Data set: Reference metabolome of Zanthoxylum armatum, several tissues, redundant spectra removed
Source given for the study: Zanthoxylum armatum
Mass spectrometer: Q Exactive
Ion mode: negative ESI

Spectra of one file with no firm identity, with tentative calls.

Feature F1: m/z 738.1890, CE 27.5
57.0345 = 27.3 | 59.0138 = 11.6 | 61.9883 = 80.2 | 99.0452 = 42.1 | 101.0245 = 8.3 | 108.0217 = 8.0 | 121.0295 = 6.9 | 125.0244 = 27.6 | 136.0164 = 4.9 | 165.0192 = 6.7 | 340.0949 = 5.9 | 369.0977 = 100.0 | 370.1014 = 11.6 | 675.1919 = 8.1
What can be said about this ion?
By mass alone: 125.0244 C6H5O3-, 101.0245 C4H5O3-, 99.0452 C5H7O2-, 59.0138 C2H3O2-, 57.0345 C3H5O-. No formula scored well. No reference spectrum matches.

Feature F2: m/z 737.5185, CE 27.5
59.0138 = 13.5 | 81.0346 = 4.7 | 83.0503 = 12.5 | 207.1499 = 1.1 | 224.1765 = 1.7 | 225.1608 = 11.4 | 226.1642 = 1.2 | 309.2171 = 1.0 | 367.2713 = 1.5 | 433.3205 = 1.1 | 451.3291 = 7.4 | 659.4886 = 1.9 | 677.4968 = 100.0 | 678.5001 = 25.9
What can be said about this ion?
Neutral losses: C2H4O2 to 677.4968. By mass alone: 83.0503 C5H7O-, 59.0138 C2H3O2-. No formula scored well. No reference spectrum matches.

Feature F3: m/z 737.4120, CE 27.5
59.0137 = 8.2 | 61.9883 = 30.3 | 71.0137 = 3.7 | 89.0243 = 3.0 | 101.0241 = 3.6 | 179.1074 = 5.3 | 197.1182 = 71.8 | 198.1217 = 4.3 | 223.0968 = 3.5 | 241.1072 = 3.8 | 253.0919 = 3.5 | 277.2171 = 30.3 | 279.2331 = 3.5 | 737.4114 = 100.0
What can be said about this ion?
Tentative composition C39H61O13-. Estimated probability 0.81.
Assigned peaks: 59.0137 = C2H3O2- | 71.0137 = C3H3O2- | 89.0243 = C3H5O3- | 101.0241 = C4H5O3- | 179.1074 = C11H15O2- | 197.1182 = C11H17O3- | 277.2171 = C18H29O2- | 279.2331 = C18H31O2- | 737.4114 = C39H61O13- (precursor)

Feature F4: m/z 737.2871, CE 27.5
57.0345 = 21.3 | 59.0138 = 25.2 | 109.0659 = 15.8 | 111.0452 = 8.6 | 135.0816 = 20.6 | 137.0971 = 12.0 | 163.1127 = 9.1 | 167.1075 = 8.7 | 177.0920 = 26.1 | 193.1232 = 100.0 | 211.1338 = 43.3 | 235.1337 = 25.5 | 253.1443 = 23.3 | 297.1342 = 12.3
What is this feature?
By mass alone: 137.0971 C9H13O-, 135.0816 C9H11O-, 111.0452 C6H7O2-, 109.0659 C7H9O-, 59.0138 C2H3O2-, 57.0345 C3H5O-. No formula scored well. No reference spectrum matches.

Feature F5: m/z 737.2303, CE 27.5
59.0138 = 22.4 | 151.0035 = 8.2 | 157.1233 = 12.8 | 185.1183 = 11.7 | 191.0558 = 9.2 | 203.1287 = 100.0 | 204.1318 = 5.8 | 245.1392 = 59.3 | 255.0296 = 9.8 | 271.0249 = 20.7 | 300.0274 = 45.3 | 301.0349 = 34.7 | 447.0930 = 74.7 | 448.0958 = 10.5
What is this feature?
Likely formula C34H42O18 ([M-H]-, ion C34H41O18-). Estimated probability 0.71.
Assigned peaks: 59.0138 = C2H3O2- | 157.1233 = C9H17O2- | 185.1183 = C10H17O3- | 191.0558 = C7H11O6- | 203.1287 = C10H19O4- | 245.1392 = C12H21O5- | 300.0274 = C15H8O7-• | 447.0930 = C21H19O11-

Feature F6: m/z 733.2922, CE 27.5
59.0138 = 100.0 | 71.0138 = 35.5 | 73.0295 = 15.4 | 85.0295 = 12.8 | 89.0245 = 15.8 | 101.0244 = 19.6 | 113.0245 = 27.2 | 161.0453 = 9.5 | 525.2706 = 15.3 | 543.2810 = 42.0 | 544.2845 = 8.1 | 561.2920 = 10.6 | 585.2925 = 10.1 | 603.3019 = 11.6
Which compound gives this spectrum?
Tentative composition C33H49O18-. Estimated probability 0.77.
Assigned peaks: 59.0138 = C2H3O2- | 71.0138 = C3H3O2- | 73.0295 = C3H5O2- | 85.0295 = C4H5O2- | 89.0245 = C3H5O3- | 101.0244 = C4H5O3- | 113.0245 = C5H5O3- | 161.0453 = C6H9O5- | 525.2706 = C27H41O10- | 543.2810 = C27H43O11- | 561.2920 = C27H45O12- | 585.2925 = C29H45O12- | 603.3019 = C29H47O13-

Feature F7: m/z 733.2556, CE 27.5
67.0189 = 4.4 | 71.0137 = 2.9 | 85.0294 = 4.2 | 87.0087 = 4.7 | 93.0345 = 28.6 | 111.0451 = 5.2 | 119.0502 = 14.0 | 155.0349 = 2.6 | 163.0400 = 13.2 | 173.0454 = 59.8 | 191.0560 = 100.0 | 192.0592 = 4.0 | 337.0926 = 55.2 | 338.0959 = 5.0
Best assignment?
By mass alone: 111.0451 C6H7O2-, 93.0345 C6H5O-. Commonly read as 93.0345 (phenolate), though other structures fit. No formula scored well. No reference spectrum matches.

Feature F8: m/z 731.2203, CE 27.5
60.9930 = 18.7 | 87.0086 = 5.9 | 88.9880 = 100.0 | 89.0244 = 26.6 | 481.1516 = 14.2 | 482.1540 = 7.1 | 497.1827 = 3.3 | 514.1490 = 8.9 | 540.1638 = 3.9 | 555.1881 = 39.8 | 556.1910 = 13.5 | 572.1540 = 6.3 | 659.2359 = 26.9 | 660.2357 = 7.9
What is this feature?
Neutral losses: C6H8O6 to 555.1881. By mass alone: 89.0244 C3H5O3-, 87.0086 C3H3O3-. Commonly read as 89.0244 (lactate), though other structures fit. No formula scored well. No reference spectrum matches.

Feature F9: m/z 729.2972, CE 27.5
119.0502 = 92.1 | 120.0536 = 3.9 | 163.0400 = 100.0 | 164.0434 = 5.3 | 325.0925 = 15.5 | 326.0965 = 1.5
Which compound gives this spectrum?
Tentative composition C34H49O17-. Estimated probability 0.68.
Assigned peaks: 119.0502 = C8H7O- | 163.0400 = C9H7O3-

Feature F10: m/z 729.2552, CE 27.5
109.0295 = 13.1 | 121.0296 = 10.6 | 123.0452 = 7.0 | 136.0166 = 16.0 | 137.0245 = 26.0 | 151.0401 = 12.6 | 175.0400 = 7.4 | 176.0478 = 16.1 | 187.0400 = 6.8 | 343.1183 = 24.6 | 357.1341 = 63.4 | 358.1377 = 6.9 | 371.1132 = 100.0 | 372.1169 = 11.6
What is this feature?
The ion is C40H41O13-. Estimated probability 0.91.
Assigned peaks: 109.0295 = C6H5O2- | 121.0296 = C7H5O2- | 123.0452 = C7H7O2- | 136.0166 = C7H4O3-• | 137.0245 = C7H5O3- | 151.0401 = C8H7O3- | 175.0400 = C10H7O3- | 176.0478 = C10H8O3-• | 187.0400 = C11H7O3- | 357.1341 = C20H21O6-

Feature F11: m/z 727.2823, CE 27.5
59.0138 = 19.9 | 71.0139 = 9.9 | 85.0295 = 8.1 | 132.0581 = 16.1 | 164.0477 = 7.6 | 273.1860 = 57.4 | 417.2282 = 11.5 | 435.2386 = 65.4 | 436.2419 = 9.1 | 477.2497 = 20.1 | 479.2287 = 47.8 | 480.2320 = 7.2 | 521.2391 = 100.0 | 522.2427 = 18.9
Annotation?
Tentative composition C34H47O17-. Estimated probability 0.86.
Assigned peaks: 59.0138 = C2H3O2- | 71.0139 = C3H3O2- | 85.0295 = C4H5O2- | 132.0581 = C9H8O-• | 273.1860 = C18H25O2- | 417.2282 = C24H33O6- | 435.2386 = C24H35O7- | 477.2497 = C26H37O8- | 479.2287 = C25H35O9- | 521.2391 = C27H37O10-

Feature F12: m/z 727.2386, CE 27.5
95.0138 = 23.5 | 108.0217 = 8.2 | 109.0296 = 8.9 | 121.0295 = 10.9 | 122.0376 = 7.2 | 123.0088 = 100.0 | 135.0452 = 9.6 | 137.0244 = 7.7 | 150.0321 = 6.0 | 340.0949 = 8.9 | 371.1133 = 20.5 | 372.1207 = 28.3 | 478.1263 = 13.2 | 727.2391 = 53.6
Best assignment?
Ranked ion formulas (unconfirmed): C33H44O16P- (score 0.51, explains 100%). The first would be C33H45O16P as [M-H]-. Under C33H44O16P-: main product ions: 137.0244 C7H5O3-, 135.0452 C8H7O2-, 121.0295 C7H5O2-, 109.0296 C6H5O2-, 95.0138 C5H3O2-. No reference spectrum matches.

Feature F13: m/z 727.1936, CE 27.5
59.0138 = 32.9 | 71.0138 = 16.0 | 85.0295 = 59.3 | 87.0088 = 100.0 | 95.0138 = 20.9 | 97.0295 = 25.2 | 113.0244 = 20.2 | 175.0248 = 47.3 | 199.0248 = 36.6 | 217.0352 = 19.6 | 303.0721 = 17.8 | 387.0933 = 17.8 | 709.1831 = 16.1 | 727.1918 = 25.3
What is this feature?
Likely formula C28H40O22 ([M-H]-, ion C28H39O22-). Estimated probability 0.75.
Assigned peaks: 59.0138 = C2H3O2- | 71.0138 = C3H3O2- | 85.0295 = C4H5O2- | 87.0088 = C3H3O3- | 95.0138 = C5H3O2- | 97.0295 = C5H5O2- | 113.0244 = C5H5O3- | 175.0248 = C6H7O6- | 199.0248 = C8H7O6- | 217.0352 = C8H9O7- | 303.0721 = C12H15O9- | 387.0933 = C16H19O11- | 709.1831 = C28H37O21- loss of H2O | 727.1918 = C28H39O22- (precursor)

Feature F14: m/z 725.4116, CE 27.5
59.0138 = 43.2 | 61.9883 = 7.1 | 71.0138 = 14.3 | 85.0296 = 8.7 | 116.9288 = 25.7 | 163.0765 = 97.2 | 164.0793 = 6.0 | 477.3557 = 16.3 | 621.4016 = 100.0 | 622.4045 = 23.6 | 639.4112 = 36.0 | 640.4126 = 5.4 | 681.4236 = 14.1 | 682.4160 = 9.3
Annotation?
Tentative composition C38H61O13-. Estimated probability 0.87.
Assigned peaks: 59.0138 = C2H3O2- | 71.0138 = C3H3O2- | 85.0296 = C4H5O2- | 163.0765 = C10H11O2- | 621.4016 = C35H57O9- | 639.4112 = C35H59O10- loss of C3H2O3 | 681.4236 = C37H61O11- loss of CO2

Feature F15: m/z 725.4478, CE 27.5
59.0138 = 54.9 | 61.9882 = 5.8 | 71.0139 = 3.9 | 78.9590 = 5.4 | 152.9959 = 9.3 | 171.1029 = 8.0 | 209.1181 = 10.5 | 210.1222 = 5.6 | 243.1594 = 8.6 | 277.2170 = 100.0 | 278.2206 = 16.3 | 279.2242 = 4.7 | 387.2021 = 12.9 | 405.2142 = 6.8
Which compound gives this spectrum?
By mass alone: 171.1029 C9H15O3-, 59.0138 C2H3O2-. No formula scored well. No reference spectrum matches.
